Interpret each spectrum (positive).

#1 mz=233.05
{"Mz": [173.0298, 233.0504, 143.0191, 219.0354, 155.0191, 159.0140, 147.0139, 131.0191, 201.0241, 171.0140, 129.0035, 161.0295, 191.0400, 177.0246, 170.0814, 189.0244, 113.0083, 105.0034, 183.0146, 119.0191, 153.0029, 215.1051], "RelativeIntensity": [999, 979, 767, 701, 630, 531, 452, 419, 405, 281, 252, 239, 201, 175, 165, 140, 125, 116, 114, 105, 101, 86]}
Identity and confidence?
No confident match or formula. It comes off at 51 s.

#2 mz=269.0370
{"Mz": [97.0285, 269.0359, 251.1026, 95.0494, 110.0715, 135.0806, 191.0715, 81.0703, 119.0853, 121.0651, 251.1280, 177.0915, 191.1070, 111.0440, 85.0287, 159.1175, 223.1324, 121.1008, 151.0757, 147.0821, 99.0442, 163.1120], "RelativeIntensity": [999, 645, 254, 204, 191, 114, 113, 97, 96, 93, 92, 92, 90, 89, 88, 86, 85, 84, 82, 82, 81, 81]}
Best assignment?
Fragments with one fitting formula: 85.0287 C4H5O2+. It comes off at 53 s.

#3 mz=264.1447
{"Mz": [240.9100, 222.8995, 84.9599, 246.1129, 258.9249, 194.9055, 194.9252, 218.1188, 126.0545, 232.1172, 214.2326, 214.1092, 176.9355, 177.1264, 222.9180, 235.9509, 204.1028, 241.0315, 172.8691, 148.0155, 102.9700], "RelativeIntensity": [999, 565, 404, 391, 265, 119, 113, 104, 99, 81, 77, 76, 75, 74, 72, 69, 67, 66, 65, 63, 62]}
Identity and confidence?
Reads as inorganic or metal-containing ion. (p = 0.80). It comes off at 46 s.

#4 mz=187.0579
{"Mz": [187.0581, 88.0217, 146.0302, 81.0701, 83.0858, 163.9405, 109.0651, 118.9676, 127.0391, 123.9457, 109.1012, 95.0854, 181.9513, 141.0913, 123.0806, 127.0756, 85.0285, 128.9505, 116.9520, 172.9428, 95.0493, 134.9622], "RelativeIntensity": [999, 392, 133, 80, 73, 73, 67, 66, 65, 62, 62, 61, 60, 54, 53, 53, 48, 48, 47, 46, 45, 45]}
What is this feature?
Unassigned. It comes off at 49 s.

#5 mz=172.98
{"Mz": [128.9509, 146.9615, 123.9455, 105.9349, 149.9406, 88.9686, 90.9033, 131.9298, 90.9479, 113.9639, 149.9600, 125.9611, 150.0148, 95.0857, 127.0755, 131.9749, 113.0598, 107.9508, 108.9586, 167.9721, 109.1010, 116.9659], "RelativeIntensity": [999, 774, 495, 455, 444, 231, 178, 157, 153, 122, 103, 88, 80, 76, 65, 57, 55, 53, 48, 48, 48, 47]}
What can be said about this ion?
Reads as inorganic or metal-containing ion. (p = 0.80). It comes off at 49 s.

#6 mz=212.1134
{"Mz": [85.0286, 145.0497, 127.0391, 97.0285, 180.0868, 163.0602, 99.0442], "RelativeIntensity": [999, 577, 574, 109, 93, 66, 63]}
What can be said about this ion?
No annotation. It comes off at 52 s.

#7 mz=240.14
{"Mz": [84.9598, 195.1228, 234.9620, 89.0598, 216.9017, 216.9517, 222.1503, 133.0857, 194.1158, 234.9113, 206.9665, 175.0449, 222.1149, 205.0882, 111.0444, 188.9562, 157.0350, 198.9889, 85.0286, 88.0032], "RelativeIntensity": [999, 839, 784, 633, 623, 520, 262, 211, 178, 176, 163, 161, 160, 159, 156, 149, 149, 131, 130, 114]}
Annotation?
Not annotated. It comes off at 47 s.

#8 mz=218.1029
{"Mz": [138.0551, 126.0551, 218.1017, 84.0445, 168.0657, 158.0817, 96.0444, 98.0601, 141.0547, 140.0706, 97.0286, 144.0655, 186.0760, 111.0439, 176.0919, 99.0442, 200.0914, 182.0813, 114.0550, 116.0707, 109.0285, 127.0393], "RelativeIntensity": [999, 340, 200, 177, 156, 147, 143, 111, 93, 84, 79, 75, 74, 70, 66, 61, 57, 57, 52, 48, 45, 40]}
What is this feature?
Fragments with one fitting formula: 158.0817 C7H12NO3+, 144.0655 C6H10NO3+, 141.0547 C7H9O3+, 140.0706 C7H10NO2+, 126.0551 C6H8NO2+, 114.0550 C5H8NO2+, 111.0439 C6H7O2+, 99.0442 C5H7O2+, 98.0601 C5H8NO+, 97.0286 C5H5O2+, 96.0444 C5H6NO+, 84.0445 C4H6NO+. Commonly read as 84.0445 (glutamate or glutamine fragment), though other structures fit. It comes off at 54 s.

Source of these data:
Source given for the study: environmental samples
MS platform: Q Exactive
Sample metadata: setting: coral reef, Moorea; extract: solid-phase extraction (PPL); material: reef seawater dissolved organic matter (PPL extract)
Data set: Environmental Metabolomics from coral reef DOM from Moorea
